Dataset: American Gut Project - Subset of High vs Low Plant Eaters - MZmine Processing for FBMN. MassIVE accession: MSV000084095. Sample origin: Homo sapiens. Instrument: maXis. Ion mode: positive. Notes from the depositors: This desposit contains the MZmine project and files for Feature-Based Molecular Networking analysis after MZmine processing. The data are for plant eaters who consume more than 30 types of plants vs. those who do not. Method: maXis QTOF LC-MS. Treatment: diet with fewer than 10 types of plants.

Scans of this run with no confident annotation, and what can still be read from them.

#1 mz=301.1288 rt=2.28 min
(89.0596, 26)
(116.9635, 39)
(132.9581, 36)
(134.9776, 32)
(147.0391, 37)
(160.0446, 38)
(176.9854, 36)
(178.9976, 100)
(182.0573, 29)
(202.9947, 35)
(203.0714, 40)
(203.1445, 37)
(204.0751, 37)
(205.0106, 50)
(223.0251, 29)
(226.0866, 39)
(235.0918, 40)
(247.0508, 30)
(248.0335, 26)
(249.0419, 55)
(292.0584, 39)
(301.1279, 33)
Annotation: Low-mass fragments fit 89.0596 C4H9O2+.

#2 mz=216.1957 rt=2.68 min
(86.0603, 6) C4H8NO+
(198.1838, 100) C12H24NO+ (H2O lost)
(216.1953, 73) C12H26NO2+ precursor
Annotation: Best ion formula, uncertain: C12H26NO2+. Another ion of the same compound would help confirm this. Confidence 0.77.

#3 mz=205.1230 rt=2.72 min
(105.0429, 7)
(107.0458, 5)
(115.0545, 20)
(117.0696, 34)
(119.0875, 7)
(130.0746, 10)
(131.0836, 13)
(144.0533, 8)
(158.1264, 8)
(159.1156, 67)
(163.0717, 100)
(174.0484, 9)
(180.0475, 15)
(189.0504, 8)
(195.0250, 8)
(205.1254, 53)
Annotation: Low-mass fragments fit 159.1156 C12H15+, 117.0696 C9H9+, 115.0545 C9H7+.

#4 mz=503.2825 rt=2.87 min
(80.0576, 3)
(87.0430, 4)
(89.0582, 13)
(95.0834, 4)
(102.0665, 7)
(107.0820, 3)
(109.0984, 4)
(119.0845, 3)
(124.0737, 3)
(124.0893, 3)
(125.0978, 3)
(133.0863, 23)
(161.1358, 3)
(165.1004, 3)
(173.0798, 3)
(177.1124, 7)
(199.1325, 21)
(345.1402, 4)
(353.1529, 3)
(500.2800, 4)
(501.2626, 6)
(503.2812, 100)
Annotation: Low-mass fragments fit 133.0863 C6H13O3+, 119.0845 C9H11+, 87.0430 C4H7O2+.

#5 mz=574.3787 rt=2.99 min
(89.0590, 20) C4H9O2+
(133.0848, 15) C6H13O3+
(143.1059, 100) C8H15O2+
(144.1088, 4)
(177.1132, 7)
(557.3597, 6)
(574.3797, 9) C26H56NO12+ precursor
Annotation: Tentatively CCCCCC(=O)OCCOCCOCCOCCOCCOCCOCCOCCOCCOCCO (C26H52O12, [M+NH4]+). Class: Fatty Acyls. Confidence 0.67.
Ranked candidates for C26H52O12 [M+NH4]+: CCCCCC(=O)OCCOCCOCCOCCOCCOCCOCCOCCOCCOCCO (67%); CCC(C)(C)C(=O)OCCOCCOCCOCCOCCOCCOCCOCCOCCOCCO (4%); something else (29%)

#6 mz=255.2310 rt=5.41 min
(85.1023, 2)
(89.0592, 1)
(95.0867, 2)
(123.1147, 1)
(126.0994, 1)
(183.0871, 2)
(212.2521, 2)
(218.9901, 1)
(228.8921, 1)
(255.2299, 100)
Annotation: Best ion formula, uncertain: C16H31O2+. A better scan would help confirm this.

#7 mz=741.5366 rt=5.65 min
(89.0603, 8) C4H9O2+
(133.0860, 9) C6H13O3+
(171.1379, 91) C10H19O2+
(172.1417, 10)
(177.1120, 6) C8H17O4+
(199.1688, 94) C12H23O2+
(200.1718, 12)
(283.2629, 100) C18H35O2+
(284.2658, 19)
Annotation: Tentatively CCCCCCCCCCCCCCCC(=O)OCCOCCOCCOCCOCCOCCOCCOCCOCCOCCOCCO or a related isomer (C38H76O13, [M+H]+). Confidence 0.50.
Ranked candidates for C38H76O13 [M+H]+: CCCCCCCCCCCCCCCC(=O)OCCOCCOCCOCCOCCOCCOCCOCCOCCOCCOCCO (39%); CCCCCCCCOCCOCCOCCOCCOCCOCCOCCOCCOCCOCCOCCOC(=O)CCCCCCC (5%); something else (56%)

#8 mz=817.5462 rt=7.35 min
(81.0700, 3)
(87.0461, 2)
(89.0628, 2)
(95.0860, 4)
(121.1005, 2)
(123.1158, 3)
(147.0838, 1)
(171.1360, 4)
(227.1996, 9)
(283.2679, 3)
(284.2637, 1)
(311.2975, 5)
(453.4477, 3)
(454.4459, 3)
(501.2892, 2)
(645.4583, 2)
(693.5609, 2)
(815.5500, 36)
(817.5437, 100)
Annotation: Low-mass fragments fit 123.1158 C9H15+, 121.1005 C9H13+, 95.0860 C7H11+, 81.0700 C6H9+.

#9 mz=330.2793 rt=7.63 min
(83.0835, 3)
(127.0809, 4)
(131.0862, 2) C10H11+
(159.1189, 3)
(161.0916, 3)
(188.1067, 2) C12H14NO+
(217.1844, 3)
(223.1490, 2)
(230.1538, 9) C15H20NO+
(243.1571, 2)
(245.1883, 4) C17H25O+ (C5H11N lost)
(272.1927, 2)
(298.2112, 2)
(299.2149, 2)
(300.2282, 2)
(314.2469, 32) C21H32NO+ (CH4 lost)
(315.2429, 5)
(316.2576, 1)
(325.1819, 2)
(328.3061, 2)
(330.2762, 100) C22H36NO+ precursor
Annotation: Best ion formula, uncertain: C22H36NO+. Confidence 0.61.
Ranked candidates for C22H35NO [M+H]+: CCCCCCC1CCc2cc(C3CCC(N)(CO)C3)ccc2C1 (11%); something else (89%)

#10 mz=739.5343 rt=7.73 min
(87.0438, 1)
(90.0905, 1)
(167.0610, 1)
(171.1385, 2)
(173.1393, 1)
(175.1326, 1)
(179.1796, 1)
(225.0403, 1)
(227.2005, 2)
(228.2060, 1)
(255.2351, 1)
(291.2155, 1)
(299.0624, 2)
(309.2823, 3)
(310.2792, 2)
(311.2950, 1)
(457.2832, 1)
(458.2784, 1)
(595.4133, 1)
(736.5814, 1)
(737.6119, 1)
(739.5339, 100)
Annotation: Low-mass fragments fit 171.1385 C10H19O2+, 90.0905 C4H12NO+, 87.0438 C4H7O2+.

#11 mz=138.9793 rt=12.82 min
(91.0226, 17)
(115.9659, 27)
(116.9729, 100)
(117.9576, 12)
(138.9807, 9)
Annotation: Likely inorganic or metal-containing ion. A better scan would help confirm this. Confidence 0.59.
